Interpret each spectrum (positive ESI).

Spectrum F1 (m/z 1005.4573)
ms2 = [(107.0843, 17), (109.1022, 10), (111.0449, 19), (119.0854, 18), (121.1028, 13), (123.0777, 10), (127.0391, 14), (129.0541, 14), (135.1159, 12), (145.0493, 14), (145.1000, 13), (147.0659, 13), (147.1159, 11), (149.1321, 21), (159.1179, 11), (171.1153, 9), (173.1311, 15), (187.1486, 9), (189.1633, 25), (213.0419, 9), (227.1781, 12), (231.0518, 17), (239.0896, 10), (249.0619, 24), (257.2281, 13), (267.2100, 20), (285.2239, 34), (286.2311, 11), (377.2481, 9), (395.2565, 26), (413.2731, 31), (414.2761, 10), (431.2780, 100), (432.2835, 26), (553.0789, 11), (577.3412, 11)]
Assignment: Assigned ions: 431.2780 C26H39O5+, 413.2731 C19H41O9+. Tentative composition C47H73O23+. RT 354 s.

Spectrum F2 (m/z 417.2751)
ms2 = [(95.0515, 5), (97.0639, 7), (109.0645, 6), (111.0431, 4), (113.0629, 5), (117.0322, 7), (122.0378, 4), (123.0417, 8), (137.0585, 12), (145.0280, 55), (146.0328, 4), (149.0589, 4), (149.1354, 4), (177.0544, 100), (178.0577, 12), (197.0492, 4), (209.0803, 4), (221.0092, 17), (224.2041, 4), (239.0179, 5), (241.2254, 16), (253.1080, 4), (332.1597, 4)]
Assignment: Assigned ions: 241.2254 C14H29N2O+, 177.0544 C10H9O3+, 145.0280 C9H5O2+, 137.0585 C8H9O2+. C24H37N2O4+; most likely C24H36N2O4 as [M+H]+. No structure assigned. RT 361 s.
Candidates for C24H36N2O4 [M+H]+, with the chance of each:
C=CCCCCCCCC(=O)NCCCCNC(=O)C=Cc1ccc(O)c(OC)c1 (in silico) (20%)
none of these (80%)

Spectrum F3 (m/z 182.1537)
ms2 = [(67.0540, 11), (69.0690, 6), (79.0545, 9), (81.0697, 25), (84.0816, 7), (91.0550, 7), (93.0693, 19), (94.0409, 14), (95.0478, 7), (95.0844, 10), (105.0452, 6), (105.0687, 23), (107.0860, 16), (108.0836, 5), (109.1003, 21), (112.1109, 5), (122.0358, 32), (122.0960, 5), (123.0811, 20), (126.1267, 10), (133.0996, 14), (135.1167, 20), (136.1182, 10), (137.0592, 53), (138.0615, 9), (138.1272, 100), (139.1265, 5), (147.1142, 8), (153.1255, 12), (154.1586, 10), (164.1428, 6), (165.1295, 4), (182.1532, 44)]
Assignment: Tentative composition C11H20NO+. The call may need more than this one scan. RT 365 s.

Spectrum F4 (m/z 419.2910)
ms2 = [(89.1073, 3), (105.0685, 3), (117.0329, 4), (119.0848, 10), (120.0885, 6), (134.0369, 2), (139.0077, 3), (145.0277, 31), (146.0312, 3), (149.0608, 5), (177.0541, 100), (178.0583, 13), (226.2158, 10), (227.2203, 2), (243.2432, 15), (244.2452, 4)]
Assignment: Fragment formulas: 243.2432 C14H31N2O+, 226.2158 C14H28NO+, 177.0541 C10H9O3+, 145.0277 C9H5O2+, 119.0848 C9H11+. C24H39N2O4+; most likely C24H38N2O4 as [M+H]+. No structure assigned. RT 375 s.

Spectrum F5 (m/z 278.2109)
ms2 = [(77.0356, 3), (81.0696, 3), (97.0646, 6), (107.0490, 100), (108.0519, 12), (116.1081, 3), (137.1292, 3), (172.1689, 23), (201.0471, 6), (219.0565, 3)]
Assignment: C17H28NO2+; most likely C17H27NO2 as [M+H]+. No structure assigned. RT 382 s.
Candidates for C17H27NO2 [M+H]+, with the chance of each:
N-[(4-hydroxyphenyl)methyl]decanamide, CCCCCCCCCC(=O)NCc1ccc(O)cc1 (25%)
2,2-dimethyl-N-[(4-propan-2-yloxyphenyl)methyl]oxan-4-amine, CC(C)Oc1ccc(CNC2CCOC(C)(C)C2)cc1 (10%)
N-[(2-hydroxyphenyl)methyl]decanamide, CCCCCCCCCC(=O)NCc1ccccc1O (6%)
N-[(3-hydroxyphenyl)methyl]decanamide, CCCCCCCCCC(=O)NCc1cccc(O)c1 (in silico) (5%)
none of these (54%)

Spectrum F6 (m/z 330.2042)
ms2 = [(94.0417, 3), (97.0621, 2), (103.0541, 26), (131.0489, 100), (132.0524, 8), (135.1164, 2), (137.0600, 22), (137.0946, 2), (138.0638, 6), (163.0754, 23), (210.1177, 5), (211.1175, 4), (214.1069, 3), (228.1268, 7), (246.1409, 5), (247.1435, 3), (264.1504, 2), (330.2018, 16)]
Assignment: Tentatively Dihydrocapsaicin, COc1cc(CNC(=O)CCCCCCC(C)C)ccc1O (C18H29NO3, [M+Na]+). This scan alone may not settle the call. RT 386 s.
Candidates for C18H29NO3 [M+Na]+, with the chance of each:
Dihydrocapsaicin, COc1cc(CNC(=O)CCCCCCC(C)C)ccc1O (55%)
n-vanillyldecanamide, CCCCCCCCCC(=O)NCc1ccc(O)c(OC)c1 (10%)
N-[(4-hydroxy-3-methoxyphenyl)methyl]-7-methylnonanamide, CCC(C)CCCCCC(=O)NCc1ccc(O)c(OC)c1 (3%)
none of these (32%)

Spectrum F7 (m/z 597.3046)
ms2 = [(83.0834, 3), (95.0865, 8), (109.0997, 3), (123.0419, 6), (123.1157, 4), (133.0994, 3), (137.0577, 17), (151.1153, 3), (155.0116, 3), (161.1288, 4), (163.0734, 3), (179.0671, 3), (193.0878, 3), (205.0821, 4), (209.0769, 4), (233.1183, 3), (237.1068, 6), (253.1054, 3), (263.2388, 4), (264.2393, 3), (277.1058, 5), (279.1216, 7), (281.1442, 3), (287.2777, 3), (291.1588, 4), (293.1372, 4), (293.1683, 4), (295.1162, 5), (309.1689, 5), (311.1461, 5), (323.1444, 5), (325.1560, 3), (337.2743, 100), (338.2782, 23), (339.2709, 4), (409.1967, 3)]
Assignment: Tentatively the lipid LPI 18:2 (C27H49O12P, [M+H]+). RT 390 s.

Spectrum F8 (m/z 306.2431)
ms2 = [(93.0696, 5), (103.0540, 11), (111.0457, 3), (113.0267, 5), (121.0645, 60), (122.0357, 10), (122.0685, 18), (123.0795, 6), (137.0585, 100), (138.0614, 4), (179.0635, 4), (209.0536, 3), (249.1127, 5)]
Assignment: Tentative composition C19H32NO2+. RT 411 s.

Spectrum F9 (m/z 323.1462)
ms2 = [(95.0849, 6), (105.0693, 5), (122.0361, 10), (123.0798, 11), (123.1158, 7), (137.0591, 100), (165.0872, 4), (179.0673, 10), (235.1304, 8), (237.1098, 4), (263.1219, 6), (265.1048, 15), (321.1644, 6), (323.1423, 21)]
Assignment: Tentative composition C15H24NaO6+. The call may need more than this one scan. RT 418 s.

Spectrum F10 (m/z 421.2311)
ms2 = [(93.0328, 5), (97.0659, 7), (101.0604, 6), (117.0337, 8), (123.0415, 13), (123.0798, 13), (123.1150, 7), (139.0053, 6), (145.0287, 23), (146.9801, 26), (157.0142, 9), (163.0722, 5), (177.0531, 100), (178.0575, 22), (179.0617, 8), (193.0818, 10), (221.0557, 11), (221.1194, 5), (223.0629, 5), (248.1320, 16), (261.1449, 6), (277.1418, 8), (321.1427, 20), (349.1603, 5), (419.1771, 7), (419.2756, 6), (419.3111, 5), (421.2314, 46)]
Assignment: Ion formula C18H39NaO7P+; adduct and structure open. This scan alone may not settle the call. RT 434 s.

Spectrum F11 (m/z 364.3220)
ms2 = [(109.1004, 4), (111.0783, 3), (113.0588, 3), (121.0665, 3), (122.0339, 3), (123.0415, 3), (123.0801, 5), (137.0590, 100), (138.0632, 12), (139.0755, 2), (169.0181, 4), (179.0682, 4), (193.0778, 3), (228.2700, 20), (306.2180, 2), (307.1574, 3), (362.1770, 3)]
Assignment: Candidate ion formulas, none certain: C23H42NO2+ 0.40. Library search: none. RT 441 s.

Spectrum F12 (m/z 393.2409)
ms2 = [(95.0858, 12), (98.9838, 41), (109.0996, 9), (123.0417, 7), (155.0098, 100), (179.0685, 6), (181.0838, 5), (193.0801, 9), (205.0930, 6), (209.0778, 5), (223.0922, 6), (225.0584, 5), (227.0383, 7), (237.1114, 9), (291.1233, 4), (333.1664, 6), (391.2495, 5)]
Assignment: Ion formula C19H38O6P+; adduct and structure open. RT 445 s.

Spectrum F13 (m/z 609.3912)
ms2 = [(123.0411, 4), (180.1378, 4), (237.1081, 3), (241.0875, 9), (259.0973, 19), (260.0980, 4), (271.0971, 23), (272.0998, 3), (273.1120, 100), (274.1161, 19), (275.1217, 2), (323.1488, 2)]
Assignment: Tentatively COc1cc(CNC(=O)CCCCC=CC(C)C)cc(-c2cc(CNC(=O)CCCCC=CC(C)C)cc(OC)c2O)c1O (C36H52N2O6, [M+H]+). RT 455 s.
Candidates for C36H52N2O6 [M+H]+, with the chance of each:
COc1cc(CNC(=O)CCCCC=CC(C)C)cc(-c2cc(CNC(=O)CCCCC=CC(C)C)cc(OC)c2O)c1O (52%)
COc1c(O)ccc(CNC(=O)CCCCC=CC(C)C)c1-c1c(CNC(=O)CCCCC=CC(C)C)ccc(O)c1OC (6%)
COc1cc(CNC(=O)CCCCC=CC(C)C)cc(-c2c(CNC(=O)CCCCC=CC(C)C)ccc(O)c2OC)c1O (6%)
COc1cc(CNC(=O)CCCCC=CC(C)C)ccc1Oc1cc(CNC(=O)CCCCC=CC(C)C)cc(OC)c1O (5%)
none of these (31%)

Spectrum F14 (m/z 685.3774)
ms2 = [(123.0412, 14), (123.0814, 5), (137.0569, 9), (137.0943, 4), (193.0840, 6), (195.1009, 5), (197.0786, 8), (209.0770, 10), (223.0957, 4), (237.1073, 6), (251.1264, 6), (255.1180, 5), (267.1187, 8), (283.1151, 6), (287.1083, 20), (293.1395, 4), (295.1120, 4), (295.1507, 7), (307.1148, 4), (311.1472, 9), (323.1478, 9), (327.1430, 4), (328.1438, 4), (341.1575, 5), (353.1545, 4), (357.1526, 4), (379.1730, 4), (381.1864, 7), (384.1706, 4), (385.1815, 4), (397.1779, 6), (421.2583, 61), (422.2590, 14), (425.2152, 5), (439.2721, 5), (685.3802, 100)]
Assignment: Small ions: 123.0814 C8H11O+. No formula scored well. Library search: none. RT 461 s.

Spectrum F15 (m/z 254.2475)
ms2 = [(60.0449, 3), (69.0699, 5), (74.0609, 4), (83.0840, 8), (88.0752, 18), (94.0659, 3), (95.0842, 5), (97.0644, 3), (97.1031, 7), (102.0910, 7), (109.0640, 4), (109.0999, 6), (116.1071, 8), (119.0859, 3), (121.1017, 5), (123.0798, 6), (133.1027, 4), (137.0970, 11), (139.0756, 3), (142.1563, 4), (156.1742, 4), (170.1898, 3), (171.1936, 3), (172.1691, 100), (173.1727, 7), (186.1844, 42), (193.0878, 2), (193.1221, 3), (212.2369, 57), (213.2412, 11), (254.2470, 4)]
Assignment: Mass differences fit C2H2O to 212.2369, C5H8 to 186.1844. C16H32NO+; most likely C16H31NO as [M+H]+. No structure assigned. This scan alone may not settle the call. RT 463 s.
Candidates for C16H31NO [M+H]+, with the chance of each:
amylamine-C11:1, C=CCCCCCCCCC(=O)NCCCCC (17%)
N-[(Z)-tetradec-9-enyl]acetamide, CCCCC=CCCCCCCCCNC(C)=O (7%)
N-cyclohexyldecanamide, CCCCCCCCCC(=O)NC1CCCCC1 (5%)
none of these (71%)

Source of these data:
Organism listed for the study: Homo sapiens
Mass spectrometer: maXis
This injection: material: chili.pepper; method: C18 RP-UHPLC, positive polarity, Bruker maXis Impact; extract: ethanol
Dataset: CIAO C18-LC-MS/MS Positive Polarity
